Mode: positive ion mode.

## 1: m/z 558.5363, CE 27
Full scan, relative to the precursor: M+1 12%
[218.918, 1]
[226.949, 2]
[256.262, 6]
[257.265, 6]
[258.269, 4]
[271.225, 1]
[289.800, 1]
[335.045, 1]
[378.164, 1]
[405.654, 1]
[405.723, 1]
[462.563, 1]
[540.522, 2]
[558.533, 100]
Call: Ion formula probably C34H70NO4+. The selected precursor is its M+2 isotope peak. tR 543 s.

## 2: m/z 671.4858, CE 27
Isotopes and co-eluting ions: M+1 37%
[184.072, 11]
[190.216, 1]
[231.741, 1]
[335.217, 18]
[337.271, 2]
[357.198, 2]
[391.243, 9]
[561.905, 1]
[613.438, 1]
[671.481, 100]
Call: Candidate ion formulas, none certain: C39H68NaO7+ 0.33. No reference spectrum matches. tR 528 s.

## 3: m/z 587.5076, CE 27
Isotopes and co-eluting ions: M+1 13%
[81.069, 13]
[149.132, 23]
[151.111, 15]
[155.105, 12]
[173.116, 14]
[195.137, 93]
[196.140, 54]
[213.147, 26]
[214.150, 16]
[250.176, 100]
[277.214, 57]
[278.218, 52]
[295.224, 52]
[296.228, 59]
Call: Likely formula C34H64O6 ([M+NH4]+, ion C34H68NO6+). Class: Fatty Acyls. The selected precursor is its M+1 isotope peak. tR 544 s.

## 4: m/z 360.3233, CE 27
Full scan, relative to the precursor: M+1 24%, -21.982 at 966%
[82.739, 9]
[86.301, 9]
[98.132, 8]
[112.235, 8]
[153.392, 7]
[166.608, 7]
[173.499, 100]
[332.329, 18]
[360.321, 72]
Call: Composition C22H43NNaO+; not identified further. Another ion of the same compound would help confirm this. Some main peaks are unassigned, so the spectrum may be mixed. tR 532 s.

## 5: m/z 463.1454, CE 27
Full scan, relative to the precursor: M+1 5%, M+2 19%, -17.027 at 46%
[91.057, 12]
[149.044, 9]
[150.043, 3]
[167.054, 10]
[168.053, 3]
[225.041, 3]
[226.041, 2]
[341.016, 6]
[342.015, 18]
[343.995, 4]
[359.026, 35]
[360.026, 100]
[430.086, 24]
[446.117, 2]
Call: Likely siloxane background ion. tR 532 s.

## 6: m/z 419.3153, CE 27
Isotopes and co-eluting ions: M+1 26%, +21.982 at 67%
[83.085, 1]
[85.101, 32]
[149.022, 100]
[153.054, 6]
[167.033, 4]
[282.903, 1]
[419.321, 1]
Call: Tentatively Diisononyl phthalate, CC(C)CCCCCCOC(=O)c1ccccc1C(=O)OCCCCCCC(C)C or a related isomer (C26H42O4, [M+H]+). tR 537 s.
Fragment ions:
167.033 C8H7O4+
153.054 C8H9O3+
149.022 C8H5O3+
85.101 C6H13+
Candidates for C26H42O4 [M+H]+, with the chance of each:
Diisononyl phthalate, CC(C)CCCCCCOC(=O)c1ccccc1C(=O)OCCCCCCC(C)C: 52%
Bis(3,5,5-trimethylhexyl) phthalate, CC(CCOC(=O)c1ccccc1C(=O)OCCC(C)CC(C)(C)C)CC(C)(C)C: 6%
Dinonyl phthalate, CCCCCCCCCOC(=O)c1ccccc1C(=O)OCCCCCCCCC: 5%
not listed: 37%

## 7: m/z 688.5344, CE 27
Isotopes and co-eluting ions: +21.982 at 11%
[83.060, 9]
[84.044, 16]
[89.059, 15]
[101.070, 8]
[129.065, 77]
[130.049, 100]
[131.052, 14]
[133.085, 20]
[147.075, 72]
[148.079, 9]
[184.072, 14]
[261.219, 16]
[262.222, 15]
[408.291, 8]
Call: Tentatively CCCCCC=CCC=CCCCCCCCC(=O)OC(C)CCCC=CCC=CCCCCCCCC(=O)NC(CCC(N)=O)C(=O)O or a related isomer (C41H70N2O6, [M+H]+). Class: Carboxylic acids and derivatives. The selected precursor is its M+1 isotope peak. tR 539 s.

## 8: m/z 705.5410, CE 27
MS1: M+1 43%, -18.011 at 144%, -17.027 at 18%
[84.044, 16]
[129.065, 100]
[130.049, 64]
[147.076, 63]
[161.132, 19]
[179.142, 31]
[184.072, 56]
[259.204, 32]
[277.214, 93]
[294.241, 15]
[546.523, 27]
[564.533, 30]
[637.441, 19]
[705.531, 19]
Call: Low-mass fragments fit 161.132 C12H17+, 147.076 C5H11N2O3+, 130.049 C5H8NO3+, 129.065 C5H9N2O2+, 84.044 C4H6NO+. No confident formula. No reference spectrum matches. tR 536 s.

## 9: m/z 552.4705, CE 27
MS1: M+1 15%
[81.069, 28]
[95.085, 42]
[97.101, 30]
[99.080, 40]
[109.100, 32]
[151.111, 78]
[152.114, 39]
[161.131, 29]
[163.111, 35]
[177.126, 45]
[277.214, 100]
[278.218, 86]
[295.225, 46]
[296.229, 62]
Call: Ion formula probably C34H63O5+. The selected precursor is its M+1 isotope peak. tR 546 s.

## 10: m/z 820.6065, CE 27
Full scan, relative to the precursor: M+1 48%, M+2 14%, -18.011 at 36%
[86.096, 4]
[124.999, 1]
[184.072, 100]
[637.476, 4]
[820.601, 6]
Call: Ion formula probably C44H87NO10P+. Another ion of the same compound would help confirm this. tR 544 s.
Fragment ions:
820.601 precursor
184.072 C5H15NO4P+

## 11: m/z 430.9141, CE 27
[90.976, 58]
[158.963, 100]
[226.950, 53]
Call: Reads as salt cluster ion (C6H6O12Na7+). The spectrum may be mixed. tR 537 s.

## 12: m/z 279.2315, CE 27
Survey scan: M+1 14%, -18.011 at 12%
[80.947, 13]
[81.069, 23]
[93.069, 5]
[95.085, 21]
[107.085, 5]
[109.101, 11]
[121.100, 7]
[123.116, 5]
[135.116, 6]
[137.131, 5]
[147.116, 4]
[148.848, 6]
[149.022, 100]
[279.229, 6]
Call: Composition C18H31O2+; not identified further. Some main peaks are unassigned, so the spectrum may be mixed. tR 530 s.

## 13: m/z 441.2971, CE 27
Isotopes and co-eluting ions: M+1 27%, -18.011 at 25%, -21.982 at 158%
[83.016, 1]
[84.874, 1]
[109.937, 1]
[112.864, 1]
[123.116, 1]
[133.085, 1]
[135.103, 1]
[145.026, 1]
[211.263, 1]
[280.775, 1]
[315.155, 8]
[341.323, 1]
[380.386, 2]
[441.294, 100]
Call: Ion formula probably C26H42NaO4+. tR 535 s.

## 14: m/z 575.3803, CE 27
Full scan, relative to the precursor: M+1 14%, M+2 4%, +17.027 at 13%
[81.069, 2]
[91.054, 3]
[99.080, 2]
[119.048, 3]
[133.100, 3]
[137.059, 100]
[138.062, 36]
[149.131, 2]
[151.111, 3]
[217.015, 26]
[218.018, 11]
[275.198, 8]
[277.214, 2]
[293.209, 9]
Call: Likely formula C30H52O7S ([M+NH4]+, ion C30H56NO7S+). The selected precursor is its M+1 isotope peak. tR 534 s.

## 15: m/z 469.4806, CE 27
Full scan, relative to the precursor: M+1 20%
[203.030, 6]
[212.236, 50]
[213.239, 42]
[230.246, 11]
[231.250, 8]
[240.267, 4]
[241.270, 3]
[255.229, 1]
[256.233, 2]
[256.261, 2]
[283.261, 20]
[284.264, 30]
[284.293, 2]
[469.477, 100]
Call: Ion formula probably C30H62NO2+. The selected precursor is its M+1 isotope peak. tR 532 s.

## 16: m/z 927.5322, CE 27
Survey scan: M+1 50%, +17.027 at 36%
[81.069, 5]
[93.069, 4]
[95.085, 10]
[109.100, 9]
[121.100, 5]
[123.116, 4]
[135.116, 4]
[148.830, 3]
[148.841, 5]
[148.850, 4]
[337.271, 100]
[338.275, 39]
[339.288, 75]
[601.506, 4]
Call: Ion formula probably C45H85O15P2+. This scan alone may not settle the call. tR 532 s.
Fragment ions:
339.288 C21H39O3+
337.271 C21H37O3+
123.116 C9H15+
121.100 C9H13+
109.100 C8H13+
95.085 C7H11+
81.069 C6H9+
Candidates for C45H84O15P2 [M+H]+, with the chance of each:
CCCCCC=CC=CCCCCCCCCC(=O)OCC(O)COP(=O)(O)OCC(O)COP(=O)(O)OCC(O)COC(=O)CCCCCCCCCC=CCCCCCC: 30%
not listed: 70%

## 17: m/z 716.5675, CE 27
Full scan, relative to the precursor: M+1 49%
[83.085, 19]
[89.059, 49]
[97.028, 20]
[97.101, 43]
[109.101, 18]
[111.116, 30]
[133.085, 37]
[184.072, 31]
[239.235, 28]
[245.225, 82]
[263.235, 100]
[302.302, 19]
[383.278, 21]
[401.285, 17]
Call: Candidate ion formulas, none certain: C40H78NO9+ 0.84. Under C40H78NO9+: fragment formulas: 383.278 C22H39O5+, 263.235 C18H31O+, 245.225 C18H29+, 239.235 C16H31O+, 111.116 C8H15+, 109.101 C8H13+, 97.101 C7H13+, 97.028 C5H5O2+, 83.085 C6H11+. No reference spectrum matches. tR 545 s.

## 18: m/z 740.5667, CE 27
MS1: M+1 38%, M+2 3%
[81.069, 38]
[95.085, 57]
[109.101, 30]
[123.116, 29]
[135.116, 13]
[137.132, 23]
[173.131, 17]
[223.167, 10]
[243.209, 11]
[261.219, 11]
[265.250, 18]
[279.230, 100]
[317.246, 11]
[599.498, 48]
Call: Candidate ion formulas, none certain: C42H78NO9+ 0.90. Top candidate: [M+H]+ of C42H77NO9. Under C42H78NO9+: main product ions: 599.498 C39H67O4+, 317.246 C21H33O2+, 279.230 C18H31O2+, 265.250 C18H33O+, 261.219 C18H29O+, 243.209 C18H27+, 223.167 C14H23O2+, 173.131 C13H17+, 137.132 C10H17+, 135.116 C10H15+, 123.116 C9H15+, 109.101 C8H13+, 95.085 C7H11+, 81.069 C6H9+. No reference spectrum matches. tR 524 s.

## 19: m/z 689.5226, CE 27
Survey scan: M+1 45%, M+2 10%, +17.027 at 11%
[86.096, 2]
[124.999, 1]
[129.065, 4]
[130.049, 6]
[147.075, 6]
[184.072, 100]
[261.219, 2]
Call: Likely formula C37H70NO7P ([M+NH4]+, ion C37H74N2O7P+). tR 541 s.
Fragment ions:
184.072 C5H15NO4P+
147.075 C5H11N2O3+
130.049 C5H8NO3+
129.065 C5H9N2O2+

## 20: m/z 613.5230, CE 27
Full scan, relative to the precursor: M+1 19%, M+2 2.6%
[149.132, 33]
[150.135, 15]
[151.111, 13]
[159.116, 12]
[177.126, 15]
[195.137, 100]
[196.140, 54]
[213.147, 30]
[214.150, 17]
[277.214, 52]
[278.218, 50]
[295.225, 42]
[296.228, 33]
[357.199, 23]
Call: Ion formula probably C36H70NO6+. The selected precursor is its M+1 isotope peak. tR 541 s.

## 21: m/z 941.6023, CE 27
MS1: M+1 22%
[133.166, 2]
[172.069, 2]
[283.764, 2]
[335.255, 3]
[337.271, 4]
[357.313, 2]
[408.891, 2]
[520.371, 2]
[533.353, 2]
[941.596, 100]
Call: [M+Na]+ of C56H84O10; best candidate, uncertain: CC(C)(C)c1cc(CCC(=O)OCC(CO)(COC(=O)CCc2cc(C(C)(C)C)c(O)c(C(C)(C)C)c2)COC(=O)CCc2cc(C(C)(C)C)c(O)c(C(C)(C)C)c2)cc(C(C)(C)C)c1O. The selected precursor is its M+2 isotope peak. tR 527 s.

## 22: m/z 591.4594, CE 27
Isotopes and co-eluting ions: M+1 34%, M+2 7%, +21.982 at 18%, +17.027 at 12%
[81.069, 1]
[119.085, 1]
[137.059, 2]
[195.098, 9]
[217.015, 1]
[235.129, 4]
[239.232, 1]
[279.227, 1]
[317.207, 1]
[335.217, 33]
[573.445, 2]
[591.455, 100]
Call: Likely formula C34H64O6 ([M+Na]+, ion C34H64NaO6+). Another ion of the same compound would help confirm this. tR 548 s.
Fragment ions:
591.455 precursor
573.445 C34H62NaO5+ (loss of H2O)
335.217 C18H32NaO4+
235.129 C12H20NaO3+
195.098 C9H16NaO3+
137.059 C8H9O2+

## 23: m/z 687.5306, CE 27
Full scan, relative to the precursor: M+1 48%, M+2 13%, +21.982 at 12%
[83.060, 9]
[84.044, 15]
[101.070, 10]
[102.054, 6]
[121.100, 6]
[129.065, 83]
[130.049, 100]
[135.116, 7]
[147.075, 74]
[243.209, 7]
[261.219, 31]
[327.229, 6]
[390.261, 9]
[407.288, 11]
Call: Tentatively CCCCCC=CCC=CCCCCCCCC(=O)OC(C)CCCC=CCC=CCCCCCCCC(=O)NC(CCC(N)=O)C(=O)O or a related isomer (C41H70N2O6, [M+H]+). Class: Carboxylic acids and derivatives. tR 537 s.
Fragment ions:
407.288 C23H39N2O4+
390.261 C23H36NO4+
327.229 C22H31O2+
261.219 C18H29O+
243.209 C18H27+
147.075 C5H11N2O3+
135.116 C10H15+
130.049 C5H8NO3+
129.065 C5H9N2O2+
121.100 C9H13+
102.054 C4H8NO2+
101.070 C4H9N2O+
84.044 C4H6NO+
83.060 C4H7N2+
Candidates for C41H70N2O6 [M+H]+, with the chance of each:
CCCCCC=CCC=CCCCCCCCC(=O)OC(C)CCCC=CCC=CCCCCCCCC(=O)NC(CCC(N)=O)C(=O)O: 29%
CCCCCC=CCC=CCCCCCCCC(=O)OC(C=CCC=CCCCCC)CCCCCCC(=O)NC(CCC(N)=O)C(=O)O (in silico): 4%
not listed: 67%

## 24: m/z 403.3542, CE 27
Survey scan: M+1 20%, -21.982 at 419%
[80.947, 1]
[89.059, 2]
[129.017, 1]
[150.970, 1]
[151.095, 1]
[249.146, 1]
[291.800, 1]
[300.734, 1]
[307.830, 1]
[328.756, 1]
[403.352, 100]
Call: Composition C25H48NaO2+; not identified further. Another ion of the same compound would help confirm this. tR 535 s.

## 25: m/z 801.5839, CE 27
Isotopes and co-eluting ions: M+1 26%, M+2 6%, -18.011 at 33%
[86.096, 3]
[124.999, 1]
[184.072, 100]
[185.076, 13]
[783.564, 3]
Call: Ion formula probably C44H83NO9P+. The selected precursor is its M+1 isotope peak. tR 526 s.

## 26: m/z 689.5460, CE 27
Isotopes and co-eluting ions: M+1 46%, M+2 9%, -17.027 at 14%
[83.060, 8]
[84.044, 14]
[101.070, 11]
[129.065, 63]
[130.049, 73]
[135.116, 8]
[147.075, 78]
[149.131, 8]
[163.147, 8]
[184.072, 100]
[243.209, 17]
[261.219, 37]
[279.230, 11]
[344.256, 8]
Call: Low-mass fragments fit 163.147 C12H19+, 149.131 C11H17+, 147.075 C5H11N2O3+, 135.116 C10H15+, 130.049 C5H8NO3+, 129.065 C5H9N2O2+, 101.070 C4H9N2O+, 84.044 C4H6NO+, 83.060 C4H7N2+. No confident formula. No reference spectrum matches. tR 535 s.

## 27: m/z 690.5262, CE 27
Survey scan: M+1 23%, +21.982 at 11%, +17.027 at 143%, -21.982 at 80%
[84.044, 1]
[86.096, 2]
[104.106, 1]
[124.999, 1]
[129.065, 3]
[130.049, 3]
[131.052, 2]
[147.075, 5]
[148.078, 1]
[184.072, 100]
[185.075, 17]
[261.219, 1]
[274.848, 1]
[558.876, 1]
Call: Ion formula probably C37H74N2O7P+. tR 543 s.

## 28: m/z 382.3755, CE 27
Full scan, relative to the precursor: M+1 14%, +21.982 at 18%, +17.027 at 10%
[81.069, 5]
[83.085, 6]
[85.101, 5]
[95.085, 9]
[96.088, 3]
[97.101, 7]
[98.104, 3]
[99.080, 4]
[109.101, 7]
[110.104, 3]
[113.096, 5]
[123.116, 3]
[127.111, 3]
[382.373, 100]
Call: Likely formula C25H48O2 ([M+H]+, ion C25H49O2+). The selected precursor is its M+1 isotope peak. tR 535 s.

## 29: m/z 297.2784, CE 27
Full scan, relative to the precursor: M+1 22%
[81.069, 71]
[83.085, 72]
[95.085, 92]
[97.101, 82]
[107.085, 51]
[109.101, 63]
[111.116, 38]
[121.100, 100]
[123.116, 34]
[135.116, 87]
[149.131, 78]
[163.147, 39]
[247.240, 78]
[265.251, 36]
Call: Likely formula C19H36O2 ([M+H]+, ion C19H37O2+). tR 533 s.
Fragment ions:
265.251 C18H33O+ (loss of CH4O)
247.240 C18H31+ (loss of CH6O2)
163.147 C12H19+
149.131 C11H17+
135.116 C10H15+
123.116 C9H15+
121.100 C9H13+
111.116 C8H15+
109.101 C8H13+
107.085 C8H11+
97.101 C7H13+
95.085 C7H11+
83.085 C6H11+
81.069 C6H9+

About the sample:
Sample origin: Helicoverpa armigera
MS platform: Thermo Fusion Tribrid Orbitrap
Treatment: artificial diet (control)
Time: late response (48 h)
Material: whole larvae
Method: positive mode
Medium: artificial diet
Sample: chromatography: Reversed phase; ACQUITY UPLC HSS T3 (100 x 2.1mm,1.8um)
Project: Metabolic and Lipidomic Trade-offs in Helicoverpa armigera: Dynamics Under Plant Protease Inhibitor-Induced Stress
